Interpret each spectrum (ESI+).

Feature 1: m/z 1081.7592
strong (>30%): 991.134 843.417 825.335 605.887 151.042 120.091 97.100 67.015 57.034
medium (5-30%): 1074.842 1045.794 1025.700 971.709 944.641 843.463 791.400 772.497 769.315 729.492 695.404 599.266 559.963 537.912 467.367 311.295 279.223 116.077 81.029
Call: Neutral losses: C4H8 to 1025.700. Fragments with one fitting formula: 97.100 C7H13+, 57.034 C3H5O+. Formula: undetermined. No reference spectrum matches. tR 218 s.

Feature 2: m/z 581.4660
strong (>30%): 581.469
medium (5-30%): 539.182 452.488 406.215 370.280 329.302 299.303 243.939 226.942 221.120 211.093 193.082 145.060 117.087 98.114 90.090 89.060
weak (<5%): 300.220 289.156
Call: Fragments with one fitting formula: 90.090 C4H12NO+, 89.060 C4H9O2+. Commonly read as 89.060 (polyethylene glycol unit), though other structures fit. Formula: undetermined. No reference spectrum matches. tR 212 s.

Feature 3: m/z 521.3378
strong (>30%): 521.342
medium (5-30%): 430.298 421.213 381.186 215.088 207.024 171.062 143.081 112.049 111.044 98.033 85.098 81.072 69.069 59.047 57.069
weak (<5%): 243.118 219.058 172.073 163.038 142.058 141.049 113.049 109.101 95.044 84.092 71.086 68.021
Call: Fragments with one fitting formula: 112.049 C4H6N3O+, 109.101 C8H13+, 98.033 C3H4N3O+, 71.086 C5H11+, 69.069 C5H9+, 57.069 C4H9+. Formula: undetermined. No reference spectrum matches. tR 158 s.

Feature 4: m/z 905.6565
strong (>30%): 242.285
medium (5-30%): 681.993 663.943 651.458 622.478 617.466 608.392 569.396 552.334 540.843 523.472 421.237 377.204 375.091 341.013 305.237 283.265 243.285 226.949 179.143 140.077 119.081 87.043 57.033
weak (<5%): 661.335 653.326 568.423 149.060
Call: Fragments with one fitting formula: 87.043 C4H7O2+, 57.033 C3H5O+. Formula: undetermined. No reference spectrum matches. tR 223 s.

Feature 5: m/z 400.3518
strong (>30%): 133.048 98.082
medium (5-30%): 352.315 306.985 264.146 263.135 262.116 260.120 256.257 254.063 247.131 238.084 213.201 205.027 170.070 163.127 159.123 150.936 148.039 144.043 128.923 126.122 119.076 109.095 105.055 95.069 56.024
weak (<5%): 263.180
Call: Best ion formula, uncertain: C27H46NO+. A better scan would help confirm this. tR 118 s.

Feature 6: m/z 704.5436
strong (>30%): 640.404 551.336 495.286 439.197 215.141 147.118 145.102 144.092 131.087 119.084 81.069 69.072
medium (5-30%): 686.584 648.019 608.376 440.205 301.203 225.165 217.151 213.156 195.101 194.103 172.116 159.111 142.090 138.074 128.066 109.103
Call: Best ion formula, uncertain: C42H74NO7+. tR 235 s.

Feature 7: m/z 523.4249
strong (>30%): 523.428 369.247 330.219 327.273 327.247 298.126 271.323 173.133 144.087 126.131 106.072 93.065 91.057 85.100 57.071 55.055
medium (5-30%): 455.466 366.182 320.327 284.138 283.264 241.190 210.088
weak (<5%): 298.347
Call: Fragments with one fitting formula: 173.133 C13H17+, 85.100 C6H13+, 57.071 C4H9+, 55.055 C4H7+. Formula: undetermined. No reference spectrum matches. tR 210 s.

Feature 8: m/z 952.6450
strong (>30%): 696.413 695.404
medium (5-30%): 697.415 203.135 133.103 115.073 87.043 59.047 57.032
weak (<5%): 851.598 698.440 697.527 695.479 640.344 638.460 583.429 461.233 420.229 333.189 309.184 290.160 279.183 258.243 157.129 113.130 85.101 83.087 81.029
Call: Fragments with one fitting formula: 87.043 C4H7O2+, 57.032 C3H5O+. Formula: undetermined. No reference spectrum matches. tR 213 s.

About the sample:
Organism: Antarctic bacteria
Instrument: Agilent QTOF
Study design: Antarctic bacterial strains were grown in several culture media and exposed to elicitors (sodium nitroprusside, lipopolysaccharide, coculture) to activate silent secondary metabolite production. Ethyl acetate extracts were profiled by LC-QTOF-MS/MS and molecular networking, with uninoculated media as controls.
This injection: treatment: sodium nitroprusside (SNP); medium: M1
Project: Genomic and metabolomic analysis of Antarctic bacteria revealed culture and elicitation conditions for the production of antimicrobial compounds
Keywords: Metabolome, Antarctic, Bacteria
